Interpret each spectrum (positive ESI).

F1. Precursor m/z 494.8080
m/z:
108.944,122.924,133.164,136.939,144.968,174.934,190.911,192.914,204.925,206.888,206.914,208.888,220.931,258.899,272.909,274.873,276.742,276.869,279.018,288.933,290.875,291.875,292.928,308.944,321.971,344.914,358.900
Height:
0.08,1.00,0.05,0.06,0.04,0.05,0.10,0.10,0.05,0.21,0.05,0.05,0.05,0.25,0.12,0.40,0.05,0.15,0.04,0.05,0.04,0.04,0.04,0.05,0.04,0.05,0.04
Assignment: Reads as inorganic or metal-containing ion. Estimated probability 0.65. Retention 74 s.

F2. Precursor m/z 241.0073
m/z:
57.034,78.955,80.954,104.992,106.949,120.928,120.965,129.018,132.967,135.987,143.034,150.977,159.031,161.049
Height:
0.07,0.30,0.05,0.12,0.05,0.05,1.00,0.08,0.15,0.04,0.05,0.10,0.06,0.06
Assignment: Reads as inorganic or metal-containing ion. Estimated probability 0.80. Retention 77 s.

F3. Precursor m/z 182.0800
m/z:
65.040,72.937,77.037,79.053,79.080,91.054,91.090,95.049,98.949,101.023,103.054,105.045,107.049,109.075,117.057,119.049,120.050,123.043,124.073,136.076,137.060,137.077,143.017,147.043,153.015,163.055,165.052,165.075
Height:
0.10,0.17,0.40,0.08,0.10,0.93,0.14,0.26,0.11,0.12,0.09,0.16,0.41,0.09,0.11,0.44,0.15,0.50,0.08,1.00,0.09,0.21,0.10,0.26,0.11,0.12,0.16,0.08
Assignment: [M+H]+ of C9H11NO3, probably Tyrosine, NC(Cc1ccc(O)cc1)C(=O)O. Estimated probability 0.88. Retention 133 s.
Ranked candidates for C9H11NO3 [M+H]+: 0.88 Tyrosine, NC(Cc1ccc(O)cc1)C(=O)O | 0.12 none of these
Peak assignments: 147.043 = C9H7O2+ loss of H2O + NH3 | 137.060 = C8H9O2+ loss of CH3NO | 136.076 = C8H10NO+ tyrosine immonium | 123.043 = C7H7O2+ loss of C2H5NO | 119.049 = C8H7O+ loss of CH5NO2 | 117.057 = C8H7N+• | 107.049 = C7H7O+ hydroxybenzyl | 103.054 = C8H7+ loss of CH5NO3 | 101.023 = C4H5O3+ loss of C5H7N | 95.049 = C6H7O+ (piece *c1ccc(O)cc1) | 91.054 = C7H7+ benzyl/tropylium | 79.053 = C6H7+

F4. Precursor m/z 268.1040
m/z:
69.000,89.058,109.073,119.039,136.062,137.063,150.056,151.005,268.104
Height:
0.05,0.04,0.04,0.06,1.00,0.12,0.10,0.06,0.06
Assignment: [M+H]+ of C10H13N5O4, probably Adenosine, Nc1ncnc2c1ncn2C1OC(CO)C(O)C1O. This scan alone may not settle the call. Estimated probability 0.76. Retention 137 s.
Ranked candidates for C10H13N5O4 [M+H]+: 0.76 Adenosine, Nc1ncnc2c1ncn2C1OC(CO)C(O)C1O | 0.24 none of these
Peak assignments: 268.104 = C10H14N5O4+ (precursor) | 136.062 = C5H6N5+ protonated adenine

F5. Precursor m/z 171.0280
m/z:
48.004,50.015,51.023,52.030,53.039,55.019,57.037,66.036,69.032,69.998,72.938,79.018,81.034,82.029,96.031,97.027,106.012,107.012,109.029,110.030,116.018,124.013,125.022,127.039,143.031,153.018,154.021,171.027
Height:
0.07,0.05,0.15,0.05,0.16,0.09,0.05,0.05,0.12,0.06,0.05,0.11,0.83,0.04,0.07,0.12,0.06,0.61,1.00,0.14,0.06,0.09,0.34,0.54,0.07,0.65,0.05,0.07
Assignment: Tentatively Gallic acid, O=C(O)c1cc(O)c(O)c(O)c1 or a related isomer (C7H6O5, [M+H]+). This scan alone may not settle the call. Estimated probability 0.52. Retention 138 s.
Ranked candidates for C7H6O5 [M+H]+: 0.32 Gallic acid, O=C(O)c1cc(O)c(O)c(O)c1 | 0.04 4-hydroxy-3,5-dioxocyclohexene-1-carboxylic acid, O=C(O)C1=CC(=O)C(O)C(=O)C1 | 0.64 none of these
Peak assignments: 171.027 = C7H7O5+ (precursor) | 153.018 = C7H5O4+ loss of H2O | 127.039 = C6H7O3+ loss of CO2 | 109.029 = C6H5O2+ loss of CH2O3 | 97.027 = C5H5O2+ loss of C2H2O3 | 81.034 = C5H5O+ loss of C2H2O4 | 79.018 = C5H3O+ loss of C2H4O4 | 69.032 = C4H5O+ | 53.039 = C4H5+ | 51.023 = C4H3+

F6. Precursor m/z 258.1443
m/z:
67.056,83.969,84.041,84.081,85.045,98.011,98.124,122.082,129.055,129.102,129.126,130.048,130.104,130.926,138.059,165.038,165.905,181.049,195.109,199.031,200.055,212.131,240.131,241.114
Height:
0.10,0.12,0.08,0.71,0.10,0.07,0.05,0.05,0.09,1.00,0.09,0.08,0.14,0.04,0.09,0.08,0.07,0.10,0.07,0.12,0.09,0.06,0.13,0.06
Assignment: Ion C11H20N3O4+, likely [M+H]+ of C11H19N3O4; structure open. This scan alone may not settle the call. Estimated probability 0.74. Retention 143 s.
Peak assignments: 129.102 = C6H13N2O+ | 129.055 = C6H9O3+ | 122.082 = C4H12NO3+ | 84.081 = C5H10N+

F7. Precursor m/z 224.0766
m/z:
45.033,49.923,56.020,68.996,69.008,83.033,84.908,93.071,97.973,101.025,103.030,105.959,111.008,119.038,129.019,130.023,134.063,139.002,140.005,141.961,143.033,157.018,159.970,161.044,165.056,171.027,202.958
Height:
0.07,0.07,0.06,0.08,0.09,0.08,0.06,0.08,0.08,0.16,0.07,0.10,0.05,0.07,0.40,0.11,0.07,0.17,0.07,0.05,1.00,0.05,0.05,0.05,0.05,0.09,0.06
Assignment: Fragments with one fitting formula: 45.033 C2H5O+. Retention 174 s.

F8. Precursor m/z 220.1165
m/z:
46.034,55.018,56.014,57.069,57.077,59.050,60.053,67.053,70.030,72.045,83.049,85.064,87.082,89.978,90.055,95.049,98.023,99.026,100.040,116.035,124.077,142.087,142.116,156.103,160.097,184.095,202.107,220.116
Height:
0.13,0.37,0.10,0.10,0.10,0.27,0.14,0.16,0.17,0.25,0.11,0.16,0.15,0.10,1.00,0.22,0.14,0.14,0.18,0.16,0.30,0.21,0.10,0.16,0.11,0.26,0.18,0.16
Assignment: [M+H]+ of C9H17NO5; best candidate, uncertain: pantothenic acid, CC(C)(CO)C(O)C(=O)NCCC(=O)O. This scan alone may not settle the call. Estimated probability 0.53. Retention 201 s.
Ranked candidates for C9H17NO5 [M+H]+: 0.53 pantothenic acid, CC(C)(CO)C(O)C(=O)NCCC(=O)O | 0.03 2-[(2,4-dihydroxy-3,3-dimethylbutanoyl)amino]propanoic acid, CC(NC(=O)C(O)C(C)(C)CO)C(=O)O | 0.44 none of these
Peak assignments: 220.116 = C9H18NO5+ (precursor) | 202.107 = C9H16NO4+ loss of H2O | 160.097 = C7H14NO3+ loss of C2H4O2 | 156.103 = C8H14NO2+ loss of CH2O2 + H2O | 142.087 = C7H12NO2+ loss of C2H6O3 | 116.035 = C4H6NO3+ | 98.023 = C4H4NO2+ | 95.049 = C6H7O+ | 90.055 = C3H8NO2+ | 83.049 = C5H7O+ | 67.053 = C5H7+ | 59.050 = C3H7O+ | 57.069 = C4H9+ | 55.018 = C3H3O+

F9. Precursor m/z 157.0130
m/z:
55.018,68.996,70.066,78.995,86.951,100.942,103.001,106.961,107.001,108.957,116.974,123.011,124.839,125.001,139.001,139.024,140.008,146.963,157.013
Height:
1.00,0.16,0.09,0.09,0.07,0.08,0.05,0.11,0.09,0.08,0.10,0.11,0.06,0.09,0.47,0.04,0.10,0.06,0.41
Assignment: Ion C6H5O5+, likely [M+H]+ of C6H4O5; structure open. This scan alone may not settle the call. Estimated probability 0.85. Retention 205 s.
Peak assignments: 157.013 = C6H5O5+ (precursor) | 55.018 = C3H3O+

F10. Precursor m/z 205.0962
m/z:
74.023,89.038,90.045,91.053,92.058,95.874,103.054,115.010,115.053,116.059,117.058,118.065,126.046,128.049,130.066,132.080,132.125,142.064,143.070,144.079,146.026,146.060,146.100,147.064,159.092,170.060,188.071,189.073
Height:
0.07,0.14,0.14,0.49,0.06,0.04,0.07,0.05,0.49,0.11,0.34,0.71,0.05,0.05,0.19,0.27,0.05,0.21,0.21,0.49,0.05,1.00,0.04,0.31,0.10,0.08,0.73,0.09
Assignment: [M+H]+ of C11H12N2O2, probably Tryptophan, NC(Cc1c[nH]c2ccccc12)C(=O)O. Estimated probability 0.82. Retention 226 s.
Ranked candidates for C11H12N2O2 [M+H]+: 0.82 Tryptophan, NC(Cc1c[nH]c2ccccc12)C(=O)O | 0.18 none of these
Peak assignments: 188.071 = C11H10NO2+ loss of NH3 | 170.060 = C11H8NO+ loss of H2O + NH3 | 159.092 = C10H11N2+ tryptophan immonium | 146.060 = C9H8NO+ loss of C2H5NO | 132.080 = C9H10N+ (piece *Cc1c[nH]c2ccccc12) | 130.066 = C9H8N+ indolylmethyl (quinolinium) | 128.049 = C9H6N+ loss of C2H7NO2 | 118.065 = C8H8N+ (piece *c1c[nH]c2ccccc12) | 117.058 = C8H7N+• | 115.053 = C9H7+ loss of C2H6N2O2 | 103.054 = C8H7+ | 89.038 = C7H5+

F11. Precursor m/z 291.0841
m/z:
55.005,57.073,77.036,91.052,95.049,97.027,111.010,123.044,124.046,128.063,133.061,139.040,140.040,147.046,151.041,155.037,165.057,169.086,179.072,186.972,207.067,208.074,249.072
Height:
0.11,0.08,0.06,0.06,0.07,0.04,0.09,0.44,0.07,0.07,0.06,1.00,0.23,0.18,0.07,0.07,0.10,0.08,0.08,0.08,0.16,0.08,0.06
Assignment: Ion C15H15O6+, likely [M+H]+ of C15H14O6; structure open. This scan alone may not settle the call. Estimated probability 0.75. Retention 281 s.
Ranked candidates for C15H14O6 [M+H]+: 0.21 epicatechin, Oc1cc(O)c2c(c1)OC(c1ccc(O)c(O)c1)C(O)C2 | 0.79 none of these
Peak assignments: 139.040 = C7H7O3+ | 123.044 = C7H7O2+ | 95.049 = C6H7O+

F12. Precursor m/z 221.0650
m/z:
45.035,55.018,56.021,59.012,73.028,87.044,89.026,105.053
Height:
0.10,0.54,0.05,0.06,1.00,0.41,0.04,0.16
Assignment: Tentative composition C8H13O7+. This ion alone may not settle the call. Estimated probability 0.89. Retention 298 s.
Peak assignments: 87.044 = C4H7O2+ | 73.028 = C3H5O2+ | 55.018 = C3H3O+

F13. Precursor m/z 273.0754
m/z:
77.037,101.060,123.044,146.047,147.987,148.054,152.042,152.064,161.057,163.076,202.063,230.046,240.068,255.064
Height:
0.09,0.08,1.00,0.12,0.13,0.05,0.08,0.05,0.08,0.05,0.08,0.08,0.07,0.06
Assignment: Ion formula C15H13O5+; adduct and structure open. This scan alone may not settle the call. Estimated probability 0.95. Retention 338 s.
Peak assignments: 255.064 = C15H11O4+ loss of H2O | 123.044 = C7H7O2+

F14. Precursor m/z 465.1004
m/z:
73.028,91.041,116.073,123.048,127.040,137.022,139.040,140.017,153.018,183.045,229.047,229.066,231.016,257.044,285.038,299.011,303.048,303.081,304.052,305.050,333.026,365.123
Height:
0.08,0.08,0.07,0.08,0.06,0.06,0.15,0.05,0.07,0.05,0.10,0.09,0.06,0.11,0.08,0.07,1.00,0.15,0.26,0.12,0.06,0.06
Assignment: Ion formula C21H21O12+; adduct and structure open. Retention 424 s.

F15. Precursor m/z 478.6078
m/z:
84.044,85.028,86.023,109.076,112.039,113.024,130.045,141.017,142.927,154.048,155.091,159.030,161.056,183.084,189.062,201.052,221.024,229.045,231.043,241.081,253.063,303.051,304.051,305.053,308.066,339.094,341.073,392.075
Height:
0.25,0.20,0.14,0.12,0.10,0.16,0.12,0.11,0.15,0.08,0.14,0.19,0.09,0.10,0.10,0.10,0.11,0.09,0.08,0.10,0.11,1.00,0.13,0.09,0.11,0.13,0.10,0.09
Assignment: Fragments with one fitting formula: 112.039 C5H6NO2+, 86.023 C3H4NO2+, 85.028 C4H5O2+, 84.044 C4H6NO+. Retention 426 s.

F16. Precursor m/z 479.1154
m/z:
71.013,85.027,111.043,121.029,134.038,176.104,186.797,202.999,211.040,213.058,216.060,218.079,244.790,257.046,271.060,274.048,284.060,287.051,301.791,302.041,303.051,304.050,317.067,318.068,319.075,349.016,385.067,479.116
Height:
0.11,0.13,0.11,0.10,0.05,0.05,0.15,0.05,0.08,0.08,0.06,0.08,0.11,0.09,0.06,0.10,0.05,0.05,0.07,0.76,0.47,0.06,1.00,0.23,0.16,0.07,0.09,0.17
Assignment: Ion formula C22H23O12+; adduct and structure open. Retention 508 s.

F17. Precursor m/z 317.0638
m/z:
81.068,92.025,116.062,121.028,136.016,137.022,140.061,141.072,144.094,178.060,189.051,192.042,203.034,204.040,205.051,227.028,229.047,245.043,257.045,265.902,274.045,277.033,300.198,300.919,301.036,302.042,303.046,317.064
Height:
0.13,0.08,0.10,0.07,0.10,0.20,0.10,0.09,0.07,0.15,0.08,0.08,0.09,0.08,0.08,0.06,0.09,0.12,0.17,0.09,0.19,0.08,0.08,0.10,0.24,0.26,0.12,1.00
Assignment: Ion formula C16H13O7+; adduct and structure open. Retention 626 s.

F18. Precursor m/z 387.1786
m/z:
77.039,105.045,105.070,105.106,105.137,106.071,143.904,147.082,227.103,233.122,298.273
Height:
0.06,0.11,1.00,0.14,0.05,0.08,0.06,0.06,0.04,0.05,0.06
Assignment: Ion C22H27O6+, likely [M+H]+ of C22H26O6; structure open. This scan alone may not settle the call. Estimated probability 0.77. Retention 871 s.
Ranked candidates for C22H26O6 [M+H]+: 0.42 Cc1ccc(C2OC3COC(c4ccc(C)cc4)OC3C(C(O)CO)O2)cc1 | 0.06 Cc1ccccc1C1OC2COC(c3ccccc3C)OC2C(C(O)CO)O1 | 0.03 Cc1ccc(C2OCC(C3OC(c4ccc(C)cc4)OC3C(O)CO)O2)cc1 | 0.03 Cc1ccc(C2OCC(C(O)C(O)C3COC(c4ccc(C)cc4)O3)O2)cc1 | 0.46 none of these
Peak assignments: 105.070 = C8H9+ | 77.039 = C6H5+

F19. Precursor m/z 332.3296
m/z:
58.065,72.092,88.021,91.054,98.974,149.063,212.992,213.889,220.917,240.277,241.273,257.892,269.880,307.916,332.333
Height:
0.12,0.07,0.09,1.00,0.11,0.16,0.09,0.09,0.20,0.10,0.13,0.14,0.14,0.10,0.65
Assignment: Fragments with one fitting formula: 91.054 C7H7+, 58.065 C3H8N+. Retention 1025 s.

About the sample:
Source: Nepenthes x ventrata
Instrument: Bruker Daltonics maXis series
Study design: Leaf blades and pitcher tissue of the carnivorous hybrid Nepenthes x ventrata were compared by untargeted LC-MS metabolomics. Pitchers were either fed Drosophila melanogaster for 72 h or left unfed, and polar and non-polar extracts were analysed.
Material: pitcher tissue
Treatment: untreated (no prey)
Extract: polar (methanol buffer)
Method: concentrated injection, positive mode
Time: 72 h
Study: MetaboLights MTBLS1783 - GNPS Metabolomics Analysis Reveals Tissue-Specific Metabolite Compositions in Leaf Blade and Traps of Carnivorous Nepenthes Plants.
Tags: GNPS Metabolomics MetaboLights
